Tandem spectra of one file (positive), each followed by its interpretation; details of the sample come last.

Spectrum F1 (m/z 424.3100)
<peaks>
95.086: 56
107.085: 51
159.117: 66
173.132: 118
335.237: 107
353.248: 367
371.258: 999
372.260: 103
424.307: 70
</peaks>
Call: Fragments with one fitting formula: 173.132 C13H17+, 159.117 C12H15+, 107.085 C8H11+, 95.086 C7H11+. It comes off at 4.2 min.

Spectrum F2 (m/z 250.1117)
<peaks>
69.070: 131 "C5H9+"
182.049: 999 "C6H8N5S+ (C5H8 lost)"
194.049: 149 "C7H8N5S+ (C4H8 lost)"
250.112: 450 "C11H16N5S+ precursor"
</peaks>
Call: [M+H]+ of C11H15N5S; best candidate, uncertain: N-(3-methylbut-2-enyl)-2-methylsulfanyl-7H-purin-6-amine, CSc1nc(NCC=C(C)C)c2[nH]cnc2n1. It comes off at 4.2 min.
Ranked candidates for C11H15N5S [M+H]+: N-(3-methylbut-2-enyl)-2-methylsulfanyl-7H-purin-6-amine, CSc1nc(NCC=C(C)C)c2[nH]cnc2n1 (0.62); not listed (0.38)

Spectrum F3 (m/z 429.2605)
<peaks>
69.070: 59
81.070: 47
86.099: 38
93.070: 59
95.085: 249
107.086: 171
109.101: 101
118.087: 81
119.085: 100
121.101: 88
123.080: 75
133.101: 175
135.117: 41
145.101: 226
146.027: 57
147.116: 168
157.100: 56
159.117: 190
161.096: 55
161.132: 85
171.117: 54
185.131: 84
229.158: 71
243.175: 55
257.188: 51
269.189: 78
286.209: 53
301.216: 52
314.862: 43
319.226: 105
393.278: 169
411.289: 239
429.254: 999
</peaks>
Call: Fragments with one fitting formula: 161.132 C12H17+, 159.117 C12H15+, 147.116 C11H15+, 145.101 C11H13+, 135.117 C10H15+, 133.101 C10H13+, 123.080 C8H11O+, 121.101 C9H13+, 119.085 C9H11+, 118.087 C5H12NO2+, 109.101 C8H13+, 107.086 C8H11+, 95.085 C7H11+, 93.070 C7H9+, 81.070 C6H9+, 69.070 C5H9+. It comes off at 4.2 min.

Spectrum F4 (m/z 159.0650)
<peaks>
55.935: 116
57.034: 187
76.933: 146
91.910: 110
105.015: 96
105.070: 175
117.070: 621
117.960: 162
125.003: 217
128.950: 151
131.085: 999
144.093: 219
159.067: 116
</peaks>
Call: Best ion formula, uncertain: C7H11O4+. A better scan would help confirm this. It comes off at 4.2 min.

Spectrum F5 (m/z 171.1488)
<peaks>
55.055: 388 "C4H7+"
69.936: 54
72.045: 696 "C3H6NO+ (C6H13N lost)"
72.933: 52
72.937: 130
83.085: 426 "C6H11+ (C3H8N2O lost)"
89.071: 999 "C3H9N2O+ (C6H10 lost)"
89.940: 107
97.007: 86
97.101: 124 "C7H13+ (C2H6N2O lost)"
107.950: 112
116.973: 69
125.961: 116
130.007: 52
130.967: 284
143.086: 272
148.977: 833
156.094: 134
166.203: 57
171.149: 828 "C9H19N2O+ precursor"
</peaks>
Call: Tentatively 3-Cyclohexyl-1,1-dimethylurea, CN(C)C(=O)NC1CCCCC1 or a related isomer (C9H18N2O, [M+H]+). It comes off at 4.3 min.
Ranked candidates for C9H18N2O [M+H]+: 3-Cyclohexyl-1,1-dimethylurea, CN(C)C(=O)NC1CCCCC1 (0.47); not listed (0.53)

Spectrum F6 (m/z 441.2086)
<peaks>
81.070: 36 "C6H9+"
95.085: 68 "C7H11+"
109.101: 53 "C8H13+"
133.101: 36 "C10H13+"
136.084: 30
145.101: 45 "C11H13+"
159.117: 42 "C12H15+"
163.856: 30
209.114: 208 "C10H18NaO3+"
211.094: 613 "C9H16NaO4+"
396.256: 36
441.207: 999 "C20H34NaO9+ precursor"
</peaks>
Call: Ion C20H34NaO9+, likely [M+Na]+ of C20H34O9; structure open. It comes off at 4.3 min.

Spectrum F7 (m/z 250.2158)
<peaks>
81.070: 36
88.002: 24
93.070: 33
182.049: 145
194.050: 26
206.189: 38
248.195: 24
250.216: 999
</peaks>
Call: Ion formula C16H28NO+; adduct and structure open. A better scan would help confirm this. It comes off at 4.3 min.

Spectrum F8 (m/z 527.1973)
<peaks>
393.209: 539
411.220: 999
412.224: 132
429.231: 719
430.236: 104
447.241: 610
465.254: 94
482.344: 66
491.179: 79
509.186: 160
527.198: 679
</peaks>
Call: Mass differences fit H2O to 509.186, SO3 to 447.241. It comes off at 4.3 min.

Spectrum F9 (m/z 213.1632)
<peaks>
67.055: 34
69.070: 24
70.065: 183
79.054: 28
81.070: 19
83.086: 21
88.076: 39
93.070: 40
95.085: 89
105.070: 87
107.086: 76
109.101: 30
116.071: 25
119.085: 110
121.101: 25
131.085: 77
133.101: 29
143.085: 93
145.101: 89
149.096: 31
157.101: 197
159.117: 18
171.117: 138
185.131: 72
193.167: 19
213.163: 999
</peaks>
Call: Mass differences fit C2H4 to 185.131, C3H6 to 171.117, C4H8 to 157.101, C5H8 to 145.101. Fragments with one fitting formula: 171.117 C13H15+, 159.117 C12H15+, 157.101 C12H13+, 145.101 C11H13+, 143.085 C11H11+, 133.101 C10H13+, 131.085 C10H11+, 121.101 C9H13+, 119.085 C9H11+, 109.101 C8H13+, 107.086 C8H11+, 105.070 C8H9+, 95.085 C7H11+, 93.070 C7H9+, 83.086 C6H11+, 81.070 C6H9+, 79.054 C6H7+, 69.070 C5H9+, 67.055 C5H7+. It comes off at 4.3 min.

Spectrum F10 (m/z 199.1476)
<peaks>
74.097: 375
91.054: 39 "C7H7+"
100.075: 67
119.085: 38 "C9H11+ (C6H8 lost)"
130.831: 32
143.085: 172 "C11H11+ (C4H8 lost)"
157.100: 225 "C12H13+ (C3H6 lost)"
159.820: 44
171.116: 72 "C13H15+ (C2H4 lost)"
199.148: 999 "C15H19+ precursor"
</peaks>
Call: Ion formula C15H19+; adduct and structure open. It comes off at 4.3 min.

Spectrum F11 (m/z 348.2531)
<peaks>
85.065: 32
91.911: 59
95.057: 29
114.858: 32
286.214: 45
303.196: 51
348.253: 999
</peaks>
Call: Best ion formula, uncertain: C21H34NO3+. A better scan would help confirm this. It comes off at 4.3 min.

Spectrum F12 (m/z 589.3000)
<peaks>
299.138: 162 "C17H19N2O3+"
333.183: 253 "C21H23N3O+•"
346.191: 435 "C22H24N3O+"
348.207: 448 "C22H26N3O+"
392.198: 181
406.212: 267 "C24H28N3O3+"
421.235: 146
447.213: 61
464.217: 999 "C26H30N3O5+"
465.225: 504
466.232: 91 "C26H32N3O5+"
589.300: 188 "C33H41N4O6+ precursor"
</peaks>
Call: Ion C33H41N4O6+, likely [M+H]+ of C33H40N4O6; structure open. Class: Tetrapyrroles and derivatives. It comes off at 4.3 min.
Ranked candidates for C33H40N4O6 [M+H]+: CC=C1C(=CC2=NC(=Cc3[nH]c(CC4NC(=O)C(CC)=C4C)c(C)c3CCC(=O)O)C(CCC(=O)O)=C2C)NC(=O)C1C (in silico) (0.13); not listed (0.87)

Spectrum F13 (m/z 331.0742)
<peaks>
228.048: 999 "C13H10NOS+"
228.070: 40
256.042: 41 "C14H10NO2S+ (C2H5NO2 lost)"
274.053: 133 "C14H12NO3S+ (C2H3NO lost)"
</peaks>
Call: Best ion formula, uncertain: C16H15N2O4S+. Class: Carboxylic acids and derivatives. It comes off at 4.4 min.
Ranked candidates for C16H14N2O4S [M+H]+: CC(C(=O)NCC(=O)O)c1ccc2oc(-c3cccs3)nc2c1 (in silico) (0.12); not listed (0.88)

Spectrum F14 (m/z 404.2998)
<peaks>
86.060: 218 "C4H8NO+"
104.070: 999 "C4H10NO2+"
204.159: 131 "C10H22NO3+"
404.302: 98 "C21H42NO6+ precursor"
</peaks>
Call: Tentatively the lipid CAR 14:0;O2 (C21H41NO6, [M+H]+). A better scan would help confirm this. It comes off at 4.4 min.

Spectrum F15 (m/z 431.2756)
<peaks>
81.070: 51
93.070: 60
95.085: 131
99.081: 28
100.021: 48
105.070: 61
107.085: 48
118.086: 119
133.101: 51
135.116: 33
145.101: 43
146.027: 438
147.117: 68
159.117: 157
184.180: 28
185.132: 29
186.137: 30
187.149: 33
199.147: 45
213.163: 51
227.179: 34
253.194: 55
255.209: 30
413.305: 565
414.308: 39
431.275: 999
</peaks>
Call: Best ion formula, uncertain: C24H40NaO5+. It comes off at 4.4 min.

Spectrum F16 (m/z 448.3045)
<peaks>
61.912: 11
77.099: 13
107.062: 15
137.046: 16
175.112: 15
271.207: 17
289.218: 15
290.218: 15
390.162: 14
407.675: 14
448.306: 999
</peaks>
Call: Ion formula C26H42NO5+; adduct and structure open. A better scan would help confirm this. It comes off at 4.4 min.

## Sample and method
Species: Mus musculus
MS platform: Q Exactive
Preparation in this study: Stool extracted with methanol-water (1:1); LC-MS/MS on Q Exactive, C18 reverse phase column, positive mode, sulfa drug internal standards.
Sample: material: stool; extract: methanol-water (1:1); sleep: ad libitum; treatment: BBS (control); strain: C57BL/6N; latitude and longitude as deposited: 42.06 N, 87.67 W; method: C18 reverse phase, positive mode, Q Exactive; time: pre sleep deprivation
Project: ONR Primary - Stool
